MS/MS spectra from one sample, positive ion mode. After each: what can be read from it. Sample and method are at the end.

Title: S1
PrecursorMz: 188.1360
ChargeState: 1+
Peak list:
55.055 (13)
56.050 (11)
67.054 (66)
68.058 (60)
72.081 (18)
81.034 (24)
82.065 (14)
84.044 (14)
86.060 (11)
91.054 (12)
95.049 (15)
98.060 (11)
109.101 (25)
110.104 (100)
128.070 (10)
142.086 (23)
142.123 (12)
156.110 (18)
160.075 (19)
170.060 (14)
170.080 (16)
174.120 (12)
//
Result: Tentative composition C10H19O3+. What was isolated is the M+1 isotope of that ion. Observed at 0.2 min.

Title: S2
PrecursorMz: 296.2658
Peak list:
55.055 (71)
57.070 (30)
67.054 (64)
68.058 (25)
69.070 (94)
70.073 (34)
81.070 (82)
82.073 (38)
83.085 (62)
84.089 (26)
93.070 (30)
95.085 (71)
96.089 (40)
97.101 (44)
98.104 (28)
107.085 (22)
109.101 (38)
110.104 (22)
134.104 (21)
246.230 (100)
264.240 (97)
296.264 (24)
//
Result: Ion formula C19H35O2+; adduct and structure open. Likely class: Fatty Acyls. What was isolated is the M+1 isotope of that ion. Observed at 0.2 min.

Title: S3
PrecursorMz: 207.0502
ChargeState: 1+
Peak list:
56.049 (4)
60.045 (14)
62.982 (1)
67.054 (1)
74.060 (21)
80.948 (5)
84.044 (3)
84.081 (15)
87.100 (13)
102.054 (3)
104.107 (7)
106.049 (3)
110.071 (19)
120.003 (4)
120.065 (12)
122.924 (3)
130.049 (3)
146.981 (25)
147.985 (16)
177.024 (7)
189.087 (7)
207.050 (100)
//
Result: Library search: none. No confident formula. Fragments with one fitting formula: 130.049 C5H8NO3+, 110.071 C5H8N3+, 102.054 C4H8NO2+, 84.044 C4H6NO+, 60.045 C2H6NO+, 56.049 C3H6N+. Observed at 0.2 min.

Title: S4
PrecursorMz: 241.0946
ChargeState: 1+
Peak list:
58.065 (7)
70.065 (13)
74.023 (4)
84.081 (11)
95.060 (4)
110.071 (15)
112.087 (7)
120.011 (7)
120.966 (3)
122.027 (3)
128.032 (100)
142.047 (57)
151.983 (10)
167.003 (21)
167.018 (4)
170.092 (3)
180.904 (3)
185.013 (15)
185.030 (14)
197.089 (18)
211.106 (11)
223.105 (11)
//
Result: Ion formula C9H18KN2O3+; adduct and structure open. Another ion of the same compound would help confirm this. Observed at 0.3 min.

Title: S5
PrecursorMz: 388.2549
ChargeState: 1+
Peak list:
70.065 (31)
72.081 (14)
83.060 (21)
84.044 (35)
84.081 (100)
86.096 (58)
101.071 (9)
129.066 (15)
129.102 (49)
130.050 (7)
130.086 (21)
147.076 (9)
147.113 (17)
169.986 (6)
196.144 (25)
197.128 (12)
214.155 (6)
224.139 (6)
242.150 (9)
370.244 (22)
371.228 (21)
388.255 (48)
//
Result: C17H34N5O5+; most likely C17H33N5O5 as [M+H]+. No structure assigned. Likely class: Polypeptides. Observed at 0.4 min.
Chance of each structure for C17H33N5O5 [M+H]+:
  glutaminylisoleucyllysine, CCC(C)C(NC(=O)C(N)CCC(N)=O)C(=O)NC(CCCCN)C(=O)O: 16%
  glutaminylleucyllysine, CC(C)CC(NC(=O)C(N)CCC(N)=O)C(=O)NC(CCCCN)C(=O)O: 14%
  not listed: 70%
Peaks:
  388.255: C17H34N5O5+ (precursor)
  371.228: C17H31N4O5+ loss of NH3
  370.244: C17H32N5O4+ loss of H2O
  242.150: C11H20N3O3+ loss of C6H14N2O2
  224.139: C11H18N3O2+ loss of C6H16N2O3
  214.155: C10H20N3O2+ loss of C7H14N2O3
  197.128: C10H17N2O2+ loss of C7H17N3O3
  196.144: C10H18N3O+ loss of C7H16N2O4
  147.113: C6H15N2O2+
  147.076: C5H11N2O3+
  130.086: C6H12NO2+
  130.050: C5H8NO3+
  129.102: C6H13N2O+
  129.066: C5H9N2O2+
  101.071: C4H9N2O+
  86.096: C5H12N+
  84.081: C5H10N+
  84.044: C4H6NO+
  83.060: C4H7N2+
  72.081: C4H10N+
  70.065: C4H8N+

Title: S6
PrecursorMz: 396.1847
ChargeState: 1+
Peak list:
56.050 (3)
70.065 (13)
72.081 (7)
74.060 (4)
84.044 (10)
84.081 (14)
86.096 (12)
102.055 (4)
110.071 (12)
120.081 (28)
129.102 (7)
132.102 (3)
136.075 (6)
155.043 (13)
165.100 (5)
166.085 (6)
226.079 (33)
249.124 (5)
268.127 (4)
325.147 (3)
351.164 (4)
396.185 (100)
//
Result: C15H27N5NaO6+; most likely C15H27N5O6 as [M+Na]+. No structure assigned. Another ion of the same compound would help confirm this. Observed at 0.5 min.
Peaks:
  396.185: C15H27N5NaO6+ (precursor)
  351.164: C14H24N4NaO5+ loss of CH3NO
  325.147: C12H22N4NaO5+ loss of C3H5NO
  226.079: C7H13N3NaO4+ loss of C8H14N2O2
  166.085: C9H12NO2+
  165.100: C7H14N2NaO+
  155.043: C4H8N2NaO3+
  136.075: C8H10NO+
  132.102: C6H14NO2+
  129.102: C6H13N2O+
  120.081: C8H10N+
  110.071: C5H8N3+
  102.055: C4H8NO2+
  86.096: C5H12N+
  84.081: C5H10N+
  84.044: C4H6NO+
  74.060: C3H8NO+
  72.081: C4H10N+
  70.065: C4H8N+
  56.050: C3H6N+

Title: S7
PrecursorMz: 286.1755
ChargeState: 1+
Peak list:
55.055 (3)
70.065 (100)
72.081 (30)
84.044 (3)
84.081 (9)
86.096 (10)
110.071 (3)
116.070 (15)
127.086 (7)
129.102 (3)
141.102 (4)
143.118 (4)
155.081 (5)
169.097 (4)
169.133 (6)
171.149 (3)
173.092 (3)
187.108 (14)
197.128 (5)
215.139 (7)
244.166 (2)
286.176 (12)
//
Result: Tentatively Val-Pro-Ala, CC(NC(=O)C1CCCN1C(=O)C(N)C(C)C)C(=O)O or a related isomer (C13H23N3O4, [M+H]+). Observed at 0.6 min.
Peaks:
  286.176: C13H24N3O4+ (precursor)
  215.139: C10H19N2O3+ loss of C3H5NO
  197.128: C10H17N2O2+ loss of C3H7NO2
  187.108: C8H15N2O3+ loss of C5H9NO
  169.133: C9H17N2O+ loss of C4H7NO3
  169.097: C8H13N2O2+ loss of C5H11NO2
  155.081: C7H11N2O2+ loss of C6H13NO2
  143.118: C7H15N2O+ loss of C6H9NO3
  141.102: C7H13N2O+ loss of C6H11NO3
  127.086: C6H11N2O+ loss of C7H13NO3
  116.070: C5H10NO2+ loss of C8H14N2O2
  86.096: C5H12N+
  84.081: C5H10N+
  72.081: C4H10N+
  70.065: C4H8N+

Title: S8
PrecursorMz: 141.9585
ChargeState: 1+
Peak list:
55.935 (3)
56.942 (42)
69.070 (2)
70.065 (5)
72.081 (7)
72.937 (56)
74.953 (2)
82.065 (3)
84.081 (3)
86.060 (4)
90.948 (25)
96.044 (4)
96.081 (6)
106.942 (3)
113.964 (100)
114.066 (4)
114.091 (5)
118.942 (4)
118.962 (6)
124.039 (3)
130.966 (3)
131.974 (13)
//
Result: Likely inorganic or metal-containing ion. Observed at 1.0 min.

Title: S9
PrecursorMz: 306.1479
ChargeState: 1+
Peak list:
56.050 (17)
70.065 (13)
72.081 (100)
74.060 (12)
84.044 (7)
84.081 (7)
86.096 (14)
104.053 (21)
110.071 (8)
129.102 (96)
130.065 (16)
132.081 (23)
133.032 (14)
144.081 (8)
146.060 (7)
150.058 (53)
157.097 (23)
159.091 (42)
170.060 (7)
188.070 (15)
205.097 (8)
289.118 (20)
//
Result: C12H24N3O4S+; most likely C12H23N3O4S as [M+H]+. No structure assigned. This scan alone may not settle the call. Observed at 1.1 min.
Chance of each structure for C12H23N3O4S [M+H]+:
  Val-Gly-Met, CSCCC(NC(=O)CNC(=O)C(N)C(C)C)C(=O)O: 33%
  not listed: 67%
Peaks:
  205.097: C11H13N2O2+ loss of CH11NO2S
  170.060: C3H12N3O3S+ loss of C9H12O
  159.091: C10H11N2+ loss of C2H13NO4S
  157.097: C7H13N2O2+ loss of C5H11NO2S
  150.058: C5H12NO2S+ loss of C7H12N2O2
  146.060: C9H8NO+ loss of C3H16N2O3S
  144.081: C10H10N+ loss of C2H14N2O4S
  133.032: C5H9O2S+ loss of C7H15N3O2
  132.081: C9H10N+ loss of C3H14N2O4S
  130.065: C9H8N+ loss of C3H16N2O4S
  129.102: C6H13N2O+ loss of C6H11NO3S
  110.071: C5H8N3+ loss of C7H16O4S
  104.053: C4H10NS+
  86.096: C5H12N+
  84.081: C5H10N+
  84.044: C4H6NO+
  74.060: C3H8NO+
  72.081: C4H10N+
  70.065: C4H8N+
  56.050: C3H6N+

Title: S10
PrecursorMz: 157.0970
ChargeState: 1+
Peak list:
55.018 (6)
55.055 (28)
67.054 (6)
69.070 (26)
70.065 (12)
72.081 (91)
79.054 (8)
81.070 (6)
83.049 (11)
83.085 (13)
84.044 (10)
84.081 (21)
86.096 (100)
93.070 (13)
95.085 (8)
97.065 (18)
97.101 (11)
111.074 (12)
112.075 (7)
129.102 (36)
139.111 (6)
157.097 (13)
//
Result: C7H13N2O2+; most likely C7H12N2O2 as [M+H]+. No structure assigned. Observed at 1.1 min.
Peaks:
  157.097: C7H13N2O2+ (precursor)
  129.102: C6H13N2O+ loss of CO
  112.075: C6H10NO+ loss of CH3NO
  97.065: C6H9O+ loss of CH4N2O
  86.096: C5H12N+ loss of C2HNO2
  84.081: C5H10N+ loss of C2H3NO2
  84.044: C4H6NO+ loss of C3H7NO
  83.085: C6H11+ loss of CH2N2O2
  83.049: C5H7O+ loss of C2H6N2O
  81.070: C6H9+ loss of CH4N2O2
  79.054: C6H7+ loss of CH6N2O2
  72.081: C4H10N+ loss of C3H3NO2
  70.065: C4H8N+ loss of C3H5NO2
  69.070: C5H9+ loss of C2H4N2O2
  67.054: C5H7+ loss of C2H6N2O2
  55.055: C4H7+ loss of C3H6N2O2
  55.018: C3H3O+ loss of C4H10N2O

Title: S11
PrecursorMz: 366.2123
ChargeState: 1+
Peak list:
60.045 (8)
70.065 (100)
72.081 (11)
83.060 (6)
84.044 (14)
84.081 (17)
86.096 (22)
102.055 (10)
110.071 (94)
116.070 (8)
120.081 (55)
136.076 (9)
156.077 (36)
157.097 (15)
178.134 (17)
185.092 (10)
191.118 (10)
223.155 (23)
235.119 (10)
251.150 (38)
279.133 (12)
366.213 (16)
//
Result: Tentatively CC(C)CC(N)C(=O)NC(Cc1cnc[nH]1)C(=O)N1CCCC1C(=O)O or a related isomer (C17H27N5O4, [M+H]+). Observed at 1.2 min.
Chance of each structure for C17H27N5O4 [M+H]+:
  CC(C)CC(N)C(=O)NC(Cc1cnc[nH]1)C(=O)N1CCCC1C(=O)O: 4%
  CC(C)CC(NC(=O)C(N)Cc1cnc[nH]1)C(=O)N1CCCC1C(=O)O: 4%
  CCC(C)C(NC(=O)C(N)Cc1cnc[nH]1)C(=O)N1CCCC1C(=O)O: 4%
  not listed: 88%
Peaks:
  366.213: C17H28N5O4+ (precursor)
  279.133: C14H19N2O4+ loss of C3H9N3
  251.150: C12H19N4O2+ loss of C5H9NO2
  235.119: C11H15N4O2+ loss of C6H13NO2
  223.155: C11H19N4O+ loss of C6H9NO3
  191.118: C11H15N2O+ loss of C6H13N3O3
  185.092: C8H13N2O3+ loss of C9H15N3O
  178.134: C10H16N3+ loss of C7H12N2O4
  157.097: C7H13N2O2+
  156.077: C6H10N3O2+
  136.076: C8H10NO+
  120.081: C8H10N+
  116.070: C5H10NO2+
  110.071: C5H8N3+
  102.055: C4H8NO2+
  86.096: C5H12N+
  84.081: C5H10N+
  84.044: C4H6NO+
  83.060: C4H7N2+
  72.081: C4H10N+
  70.065: C4H8N+
  60.045: C2H6NO+

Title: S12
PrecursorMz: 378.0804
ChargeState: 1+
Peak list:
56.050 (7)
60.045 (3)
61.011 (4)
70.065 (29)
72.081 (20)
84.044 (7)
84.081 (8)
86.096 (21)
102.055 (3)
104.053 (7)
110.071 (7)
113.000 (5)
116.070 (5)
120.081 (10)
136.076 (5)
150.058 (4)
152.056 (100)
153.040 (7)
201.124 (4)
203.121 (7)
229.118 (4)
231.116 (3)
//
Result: Tentatively COCC1OC(n2cnc3c(=O)[nH]c(N)nc32)C(O)C1OP(=O)(O)O or a related isomer (C11H16N5O8P, [M+H]+). Observed at 1.2 min.
Peaks:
  229.118: C10H17N2O4+ loss of CN3O4P
  153.040: C5H5N4O2+
  152.056: C5H6N5O+
  136.076: C8H10NO+
  120.081: C8H10N+
  116.070: C5H10NO2+
  113.000: CH6O4P+
  110.071: C5H8N3+
  86.096: C5H12N+
  84.081: C5H10N+
  84.044: C4H6NO+
  72.081: C4H10N+
  70.065: C4H8N+
  56.050: C3H6N+

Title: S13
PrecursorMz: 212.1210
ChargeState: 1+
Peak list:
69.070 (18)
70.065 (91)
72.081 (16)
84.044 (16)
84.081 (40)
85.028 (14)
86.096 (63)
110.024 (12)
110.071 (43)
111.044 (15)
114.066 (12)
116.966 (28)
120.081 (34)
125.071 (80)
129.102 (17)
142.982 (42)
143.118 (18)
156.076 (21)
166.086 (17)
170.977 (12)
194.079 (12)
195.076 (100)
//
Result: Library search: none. No confident formula. Fragments with one fitting formula: 120.081 C8H10N+, 110.071 C5H8N3+, 86.096 C5H12N+, 84.081 C5H10N+, 72.081 C4H10N+, 70.065 C4H8N+, 69.070 C5H9+. Observed at 1.3 min.

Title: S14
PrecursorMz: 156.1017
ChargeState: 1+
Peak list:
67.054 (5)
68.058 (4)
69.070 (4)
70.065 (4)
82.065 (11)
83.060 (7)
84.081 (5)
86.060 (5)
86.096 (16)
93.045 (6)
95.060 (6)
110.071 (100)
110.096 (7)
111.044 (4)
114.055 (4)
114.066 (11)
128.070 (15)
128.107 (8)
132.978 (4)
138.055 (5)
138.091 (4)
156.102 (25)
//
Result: Ion formula C8H14NO2+; adduct and structure open. Observed at 1.9 min.

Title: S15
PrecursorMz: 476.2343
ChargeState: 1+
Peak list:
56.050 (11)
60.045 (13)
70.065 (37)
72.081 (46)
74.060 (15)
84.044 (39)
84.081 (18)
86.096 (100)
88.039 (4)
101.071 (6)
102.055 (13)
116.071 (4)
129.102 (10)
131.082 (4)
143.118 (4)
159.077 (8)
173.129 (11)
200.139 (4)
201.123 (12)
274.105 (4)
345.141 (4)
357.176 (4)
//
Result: C19H34N5O9+; most likely C19H33N5O9 as [M+H]+. No structure assigned. Observed at 1.9 min.
Peaks:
  201.123: C9H17N2O3+
  200.139: C9H18N3O2+
  173.129: C8H17N2O2+
  159.077: C6H11N2O3+
  143.118: C7H15N2O+
  131.082: C5H11N2O2+
  129.102: C6H13N2O+
  116.071: C5H10NO2+
  102.055: C4H8NO2+
  101.071: C4H9N2O+
  88.039: C3H6NO2+
  86.096: C5H12N+
  84.081: C5H10N+
  84.044: C4H6NO+
  74.060: C3H8NO+
  72.081: C4H10N+
  70.065: C4H8N+
  60.045: C2H6NO+
  56.050: C3H6N+

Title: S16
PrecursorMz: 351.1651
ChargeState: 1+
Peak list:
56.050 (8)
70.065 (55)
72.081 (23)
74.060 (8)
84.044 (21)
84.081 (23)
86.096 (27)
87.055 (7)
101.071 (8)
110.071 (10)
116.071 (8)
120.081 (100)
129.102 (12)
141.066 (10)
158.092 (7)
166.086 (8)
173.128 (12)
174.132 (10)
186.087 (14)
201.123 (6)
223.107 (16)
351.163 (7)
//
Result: Tentatively Gly-Phe-Gln, NCC(=O)NC(Cc1ccccc1)C(=O)NC(CCC(N)=O)C(=O)O or a related isomer (C16H22N4O5, [M+H]+). Observed at 2.1 min.
Chance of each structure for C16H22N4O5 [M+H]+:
  Gly-Phe-Gln, NCC(=O)NC(Cc1ccccc1)C(=O)NC(CCC(N)=O)C(=O)O: 27%
  not listed: 73%
Peaks:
  351.163: C16H23N4O5+ (precursor)
  223.107: C11H15N2O3+ loss of C5H8N2O2
  201.123: C9H17N2O3+ loss of C7H6N2O2
  186.087: C7H12N3O3+ loss of C9H11NO2
  173.128: C8H17N2O2+ loss of C8H6N2O3
  166.086: C9H12NO2+ loss of C7H11N3O3
  158.092: C6H12N3O2+ loss of C10H11NO3
  141.066: C6H9N2O2+
  129.102: C6H13N2O+
  120.081: C8H10N+
  116.071: C5H10NO2+
  110.071: C5H8N3+
  101.071: C4H9N2O+
  87.055: C3H7N2O+
  86.096: C5H12N+
  84.081: C5H10N+
  84.044: C4H6NO+
  74.060: C3H8NO+
  72.081: C4H10N+
  70.065: C4H8N+
  56.050: C3H6N+

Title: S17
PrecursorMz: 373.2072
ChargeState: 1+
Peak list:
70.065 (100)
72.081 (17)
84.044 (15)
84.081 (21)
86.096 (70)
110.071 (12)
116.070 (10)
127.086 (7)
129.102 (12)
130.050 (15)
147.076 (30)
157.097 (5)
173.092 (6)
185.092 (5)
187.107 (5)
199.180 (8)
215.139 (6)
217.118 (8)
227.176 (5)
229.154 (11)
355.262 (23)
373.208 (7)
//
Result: Tentative composition C16H29N4O6+. Observed at 2.1 min.
Peaks:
  373.208: C16H29N4O6+ (precursor)
  229.154: C11H21N2O3+ loss of C5H8N2O3
  227.176: C12H23N2O2+ loss of C4H6N2O4
  217.118: C9H17N2O4+ loss of C7H12N2O2
  215.139: C10H19N2O3+ loss of C6H10N2O3
  199.180: C11H23N2O+ loss of C5H6N2O5
  187.107: C8H15N2O3+ loss of C8H14N2O3
  185.092: C8H13N2O3+ loss of C8H16N2O3
  173.092: C7H13N2O3+
  157.097: C7H13N2O2+
  147.076: C5H11N2O3+
  130.050: C5H8NO3+
  129.102: C6H13N2O+
  127.086: C6H11N2O+
  116.070: C5H10NO2+
  110.071: C5H8N3+
  86.096: C5H12N+
  84.081: C5H10N+
  84.044: C4H6NO+
  72.081: C4H10N+
  70.065: C4H8N+

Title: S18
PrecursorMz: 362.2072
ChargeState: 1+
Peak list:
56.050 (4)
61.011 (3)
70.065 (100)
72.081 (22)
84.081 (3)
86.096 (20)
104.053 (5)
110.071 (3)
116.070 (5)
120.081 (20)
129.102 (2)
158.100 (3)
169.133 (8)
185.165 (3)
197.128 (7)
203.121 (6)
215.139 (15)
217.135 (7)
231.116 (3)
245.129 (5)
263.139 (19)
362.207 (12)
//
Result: C19H28N3O4+; most likely C19H27N3O4 as [M+H]+. No structure assigned. Observed at 2.4 min.
Chance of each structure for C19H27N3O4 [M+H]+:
  Pro-Phe-Val, CC(C)C(NC(=O)C(Cc1ccccc1)NC(=O)C1CCCN1)C(=O)O: 9%
  Phe-Pro-Val, CC(C)C(NC(=O)C1CCCN1C(=O)C(N)Cc1ccccc1)C(=O)O: 3%
  not listed: 88%
Peaks:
  362.207: C19H28N3O4+ (precursor)
  263.139: C14H19N2O3+ loss of C5H9NO
  215.139: C10H19N2O3+ loss of C9H9NO
  197.128: C10H17N2O2+ loss of C9H11NO2
  169.133: C9H17N2O+ loss of C10H11NO3
  120.081: C8H10N+
  116.070: C5H10NO2+
  86.096: C5H12N+
  72.081: C4H10N+
  70.065: C4H8N+
  56.050: C3H6N+

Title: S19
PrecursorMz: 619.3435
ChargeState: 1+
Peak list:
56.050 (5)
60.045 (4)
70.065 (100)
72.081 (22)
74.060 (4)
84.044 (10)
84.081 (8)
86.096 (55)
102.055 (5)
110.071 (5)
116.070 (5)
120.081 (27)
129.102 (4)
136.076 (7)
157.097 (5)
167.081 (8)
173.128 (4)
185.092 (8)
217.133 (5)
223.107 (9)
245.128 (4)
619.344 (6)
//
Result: C30H47N6O8+; most likely C30H46N6O8 as [M+H]+. No structure assigned. Observed at 2.4 min.
Chance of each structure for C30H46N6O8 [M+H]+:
  CC(C)CC(NC(=O)C(CO)NC(=O)C1CCCN1C(=O)C(N)Cc1ccccc1)C(=O)NC(C(=O)NCC(=O)O)C(C)C (in silico): 10%
  CCC(C)C(NC(=O)C(CO)NC(=O)C1CCCN1C(=O)C(N)Cc1ccccc1)C(=O)NC(C(=O)NCC(=O)O)C(C)C (in silico): 3%
  not listed: 87%
Peaks:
  619.344: C30H47N6O8+ (precursor)
  245.128: C14H17N2O2+
  223.107: C11H15N2O3+
  217.133: C13H17N2O+
  185.092: C8H13N2O3+
  173.128: C8H17N2O2+
  167.081: C8H11N2O2+
  157.097: C7H13N2O2+
  136.076: C8H10NO+
  129.102: C6H13N2O+
  120.081: C8H10N+
  116.070: C5H10NO2+
  110.071: C5H8N3+
  102.055: C4H8NO2+
  86.096: C5H12N+
  84.081: C5H10N+
  84.044: C4H6NO+
  74.060: C3H8NO+
  72.081: C4H10N+
  70.065: C4H8N+
  60.045: C2H6NO+
  56.050: C3H6N+

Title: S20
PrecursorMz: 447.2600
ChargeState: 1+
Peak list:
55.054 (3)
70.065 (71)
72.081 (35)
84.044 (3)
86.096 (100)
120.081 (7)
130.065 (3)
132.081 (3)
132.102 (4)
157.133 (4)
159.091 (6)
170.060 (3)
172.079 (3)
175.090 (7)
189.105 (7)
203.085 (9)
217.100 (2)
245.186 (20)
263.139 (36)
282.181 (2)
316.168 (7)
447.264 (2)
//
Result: C23H35N4O5+; most likely C23H34N4O5 as [M+H]+. No structure assigned. This scan alone may not settle the call. Observed at 2.4 min.
Peaks:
  447.264: C23H35N4O5+ (precursor)
  316.168: C22H22NO+ loss of CH13N3O4
  263.139: C14H19N2O3+ loss of C9H16N2O2
  245.186: C12H25N2O3+
  203.085: C16H11+
  159.091: C10H11N2+
  132.102: C6H14NO2+
  120.081: C8H10N+
  86.096: C5H12N+
  72.081: C4H10N+
  70.065: C4H8N+

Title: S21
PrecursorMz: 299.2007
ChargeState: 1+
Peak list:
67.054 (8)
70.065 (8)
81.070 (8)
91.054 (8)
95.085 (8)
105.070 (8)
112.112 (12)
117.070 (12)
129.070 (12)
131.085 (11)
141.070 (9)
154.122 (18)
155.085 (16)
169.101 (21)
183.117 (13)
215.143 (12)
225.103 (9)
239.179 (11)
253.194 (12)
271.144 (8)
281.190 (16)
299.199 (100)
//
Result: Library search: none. No confident formula. Precursor loses H2O to 281.190, CH2O2 to 253.194, C2H4O2 to 239.179. Fragments with one fitting formula: 169.101 C13H13+, 155.085 C12H11+, 141.070 C11H9+, 131.085 C10H11+, 129.070 C10H9+, 117.070 C9H9+, 112.112 C7H14N+, 105.070 C8H9+, 95.085 C7H11+, 91.054 C7H7+, 81.070 C6H9+, 70.065 C4H8N+, 67.054 C5H7+. Observed at 2.6 min.

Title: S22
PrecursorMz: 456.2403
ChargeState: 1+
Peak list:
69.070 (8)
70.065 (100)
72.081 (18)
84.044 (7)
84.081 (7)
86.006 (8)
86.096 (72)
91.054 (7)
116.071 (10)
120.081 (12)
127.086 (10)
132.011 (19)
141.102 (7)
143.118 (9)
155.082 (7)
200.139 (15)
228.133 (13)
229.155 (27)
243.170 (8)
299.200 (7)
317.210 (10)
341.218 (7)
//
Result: Tentative composition C23H38NO6S+. This scan alone may not settle the call. Observed at 2.6 min.
Peaks:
  317.210: C20H29O3+ loss of C3H9NO3S
  299.200: C20H27O2+ loss of C3H11NO4S
  132.011: C4H6NO2S+
  120.081: C8H10N+
  116.071: C5H10NO2+
  91.054: C7H7+
  86.096: C5H12N+
  86.006: C3H4NS+
  84.081: C5H10N+
  84.044: C4H6NO+
  72.081: C4H10N+
  70.065: C4H8N+
  69.070: C5H9+

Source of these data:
Organism: Mus musculus
Instrument: Q Exactive
Study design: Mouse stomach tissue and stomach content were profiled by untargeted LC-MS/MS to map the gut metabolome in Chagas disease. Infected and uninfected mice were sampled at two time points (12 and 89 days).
Sample: health: Chagas disease (infected); method: C8 reverse phase, positive ESI, Q Exactive Plus, ddMS2; stomach position: left; time: 89 days; material: stomach tissue
Title: Mice GIMap Stomach Positive
